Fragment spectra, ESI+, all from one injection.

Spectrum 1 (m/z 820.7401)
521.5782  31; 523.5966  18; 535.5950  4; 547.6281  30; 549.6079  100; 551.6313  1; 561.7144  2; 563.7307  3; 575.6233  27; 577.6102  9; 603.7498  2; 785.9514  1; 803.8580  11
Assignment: The ion is C51H98NO6+. This scan alone may not settle the call. RT = 69.9 min

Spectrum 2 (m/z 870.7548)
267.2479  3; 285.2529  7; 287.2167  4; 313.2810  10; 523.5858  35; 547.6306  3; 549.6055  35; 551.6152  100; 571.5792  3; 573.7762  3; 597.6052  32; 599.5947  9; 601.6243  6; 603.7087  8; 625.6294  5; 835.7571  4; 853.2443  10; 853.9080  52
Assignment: Ion formula probably C55H100NO6+. Class: Glycerolipids. RT = 69.9 min

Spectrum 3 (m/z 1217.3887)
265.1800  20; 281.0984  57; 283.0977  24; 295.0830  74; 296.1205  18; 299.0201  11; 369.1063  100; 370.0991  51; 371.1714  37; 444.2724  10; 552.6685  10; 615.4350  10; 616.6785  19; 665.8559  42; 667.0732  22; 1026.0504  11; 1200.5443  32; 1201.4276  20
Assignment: Reads as siloxane background ion. This scan alone may not settle the call. RT = 70.0 min

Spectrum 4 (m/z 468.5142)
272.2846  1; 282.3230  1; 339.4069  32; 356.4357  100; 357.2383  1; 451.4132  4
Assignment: The ion is C31H66NO+. This scan alone may not settle the call. RT = 70.1 min

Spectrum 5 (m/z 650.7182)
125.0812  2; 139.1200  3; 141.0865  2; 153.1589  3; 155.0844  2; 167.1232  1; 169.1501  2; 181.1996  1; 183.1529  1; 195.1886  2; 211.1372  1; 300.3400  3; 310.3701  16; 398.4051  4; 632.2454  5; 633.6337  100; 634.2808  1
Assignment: Reads as inorganic or metal-containing ion. This scan alone may not settle the call. RT = 70.2 min

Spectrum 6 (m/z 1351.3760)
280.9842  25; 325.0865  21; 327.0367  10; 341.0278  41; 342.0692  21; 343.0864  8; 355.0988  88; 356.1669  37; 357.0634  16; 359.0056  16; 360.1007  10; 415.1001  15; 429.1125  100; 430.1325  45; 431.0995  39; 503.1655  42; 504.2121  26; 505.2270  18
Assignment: Reads as siloxane background ion. This scan alone may not settle the call. RT = 70.5 min

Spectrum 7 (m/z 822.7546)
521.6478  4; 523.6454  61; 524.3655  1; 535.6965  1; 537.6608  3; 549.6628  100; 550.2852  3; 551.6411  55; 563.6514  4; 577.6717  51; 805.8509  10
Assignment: The ion is C51H100NO6+. This scan alone may not settle the call. RT = 70.6 min

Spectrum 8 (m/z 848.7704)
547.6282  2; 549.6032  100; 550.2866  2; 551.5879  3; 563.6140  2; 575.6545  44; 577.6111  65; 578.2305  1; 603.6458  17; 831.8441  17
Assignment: The ion is C53H102NO6+. This scan alone may not settle the call. RT = 70.6 min

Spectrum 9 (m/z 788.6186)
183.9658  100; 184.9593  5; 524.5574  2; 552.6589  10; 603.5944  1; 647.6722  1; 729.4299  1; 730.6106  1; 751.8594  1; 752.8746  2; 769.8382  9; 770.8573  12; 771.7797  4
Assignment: Ion formula probably C44H87NO8P+. This scan alone may not settle the call. RT = 70.8 min

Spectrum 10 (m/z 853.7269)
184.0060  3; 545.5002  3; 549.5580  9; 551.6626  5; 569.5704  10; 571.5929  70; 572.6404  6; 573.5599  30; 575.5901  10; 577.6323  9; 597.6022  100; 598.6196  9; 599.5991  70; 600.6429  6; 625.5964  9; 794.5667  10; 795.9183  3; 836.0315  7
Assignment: Ion formula probably C53H98NaO6+. This scan alone may not settle the call. RT = 70.8 min

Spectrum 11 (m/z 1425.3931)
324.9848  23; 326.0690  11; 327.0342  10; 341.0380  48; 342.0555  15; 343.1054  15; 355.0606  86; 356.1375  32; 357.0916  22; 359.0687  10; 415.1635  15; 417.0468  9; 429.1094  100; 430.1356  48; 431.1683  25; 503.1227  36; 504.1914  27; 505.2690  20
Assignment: Reads as siloxane background ion. This scan alone may not settle the call. RT = 70.9 min

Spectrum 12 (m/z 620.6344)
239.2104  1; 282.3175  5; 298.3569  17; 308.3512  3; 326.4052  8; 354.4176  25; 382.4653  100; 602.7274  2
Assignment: The ion is C41H82NO2+. This scan alone may not settle the call. RT = 71.0 min

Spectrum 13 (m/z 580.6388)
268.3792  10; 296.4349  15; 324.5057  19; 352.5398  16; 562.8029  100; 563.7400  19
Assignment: Reads as inorganic or metal-containing ion. This scan alone may not settle the call. RT = 71.1 min

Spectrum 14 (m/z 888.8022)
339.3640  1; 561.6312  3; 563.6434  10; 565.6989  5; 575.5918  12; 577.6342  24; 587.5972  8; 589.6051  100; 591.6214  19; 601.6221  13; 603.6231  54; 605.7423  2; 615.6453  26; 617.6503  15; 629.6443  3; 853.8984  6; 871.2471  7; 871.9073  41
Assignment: Ion formula probably C56H106NO6+. RT = 71.2 min

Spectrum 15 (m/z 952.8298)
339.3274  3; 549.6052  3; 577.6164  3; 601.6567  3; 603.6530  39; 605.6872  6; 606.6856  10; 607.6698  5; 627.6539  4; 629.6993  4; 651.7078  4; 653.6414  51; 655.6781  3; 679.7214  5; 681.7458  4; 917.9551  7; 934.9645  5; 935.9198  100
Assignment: The ion is C61H110NO6+. This scan alone may not settle the call. Some main peaks are unassigned, so the spectrum may be mixed. RT = 71.2 min

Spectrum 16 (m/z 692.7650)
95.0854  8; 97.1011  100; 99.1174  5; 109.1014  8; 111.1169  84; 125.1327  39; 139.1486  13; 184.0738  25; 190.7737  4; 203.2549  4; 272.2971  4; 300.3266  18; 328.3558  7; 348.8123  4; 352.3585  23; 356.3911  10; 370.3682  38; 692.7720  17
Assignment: Tentative formulas, best first: C47H98NO+ (score 0.57, explains 60%). Low-mass fragments fit 139.1486 C10H19+, 125.1327 C9H17+, 111.1169 C8H15+, 109.1014 C8H13+, 97.1011 C7H13+, 95.0854 C7H11+. RT = 71.3 min

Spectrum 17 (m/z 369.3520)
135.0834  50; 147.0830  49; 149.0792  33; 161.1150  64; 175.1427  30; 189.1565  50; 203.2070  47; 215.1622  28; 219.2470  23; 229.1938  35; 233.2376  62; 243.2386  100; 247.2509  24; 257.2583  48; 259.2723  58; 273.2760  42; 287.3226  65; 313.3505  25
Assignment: The ion is C27H45+. This scan alone may not settle the call. Some main peaks are unassigned, so the spectrum may be mixed. RT = 71.4 min

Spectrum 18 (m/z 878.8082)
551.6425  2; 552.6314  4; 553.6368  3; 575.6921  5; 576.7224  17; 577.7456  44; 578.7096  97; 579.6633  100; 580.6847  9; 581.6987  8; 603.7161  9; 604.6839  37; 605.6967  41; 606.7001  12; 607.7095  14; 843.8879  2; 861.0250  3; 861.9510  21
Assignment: Ion formula probably C55H106NO6+. What was isolated is the M+2 isotope of that ion. RT = 71.5 min

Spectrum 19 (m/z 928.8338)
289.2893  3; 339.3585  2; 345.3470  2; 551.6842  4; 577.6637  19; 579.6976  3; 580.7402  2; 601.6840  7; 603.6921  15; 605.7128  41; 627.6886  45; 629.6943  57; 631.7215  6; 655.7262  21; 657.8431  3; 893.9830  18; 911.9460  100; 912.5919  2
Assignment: Ion formula probably C59H110NO6+. RT = 71.7 min

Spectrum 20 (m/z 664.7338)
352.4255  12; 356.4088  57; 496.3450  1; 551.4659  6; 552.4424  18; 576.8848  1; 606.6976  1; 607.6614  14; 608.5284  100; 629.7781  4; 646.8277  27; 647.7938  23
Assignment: Reads as inorganic or metal-containing ion. RT = 71.7 min

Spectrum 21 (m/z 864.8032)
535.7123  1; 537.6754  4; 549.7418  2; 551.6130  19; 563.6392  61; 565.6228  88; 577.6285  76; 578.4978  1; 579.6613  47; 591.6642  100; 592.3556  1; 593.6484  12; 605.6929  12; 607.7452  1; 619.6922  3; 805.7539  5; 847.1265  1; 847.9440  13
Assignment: Ion formula probably C54H106NO6+. RT = 71.8 min

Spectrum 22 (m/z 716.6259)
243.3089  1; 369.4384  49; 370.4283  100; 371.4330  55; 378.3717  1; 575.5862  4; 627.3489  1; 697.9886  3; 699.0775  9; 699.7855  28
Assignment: The ion is C49H80NO2+. What was isolated is the M+2 isotope of that ion. RT = 71.8 min

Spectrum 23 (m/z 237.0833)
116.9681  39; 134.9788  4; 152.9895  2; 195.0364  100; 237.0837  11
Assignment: Reads as calcium adduct ion (CaC8H21O3S+). RT = 71.9 min

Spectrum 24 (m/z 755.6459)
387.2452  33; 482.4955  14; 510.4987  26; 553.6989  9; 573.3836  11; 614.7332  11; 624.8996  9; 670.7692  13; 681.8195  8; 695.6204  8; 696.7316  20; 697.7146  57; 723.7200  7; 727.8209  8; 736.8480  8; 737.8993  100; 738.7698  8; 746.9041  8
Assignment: Ion formula probably C44H88N2O5P+. This scan alone may not settle the call. RT = 72.0 min

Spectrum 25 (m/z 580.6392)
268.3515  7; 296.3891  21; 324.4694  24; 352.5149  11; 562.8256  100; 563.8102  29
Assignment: Reads as inorganic or metal-containing ion. This scan alone may not settle the call. RT = 72.0 min

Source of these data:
Source: Homo sapiens
Acquired on: LTQ Orbitrap Velos
Study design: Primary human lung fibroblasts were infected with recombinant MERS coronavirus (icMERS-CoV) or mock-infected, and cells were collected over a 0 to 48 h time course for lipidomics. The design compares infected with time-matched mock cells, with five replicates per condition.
Sample metadata: method: lipidomics LC-MS/MS, positive mode, HSS T3, LTQ Orbitrap Velos; time: 12 h; treatment: mock infection (no virus); material: primary lung fibroblasts
Dataset: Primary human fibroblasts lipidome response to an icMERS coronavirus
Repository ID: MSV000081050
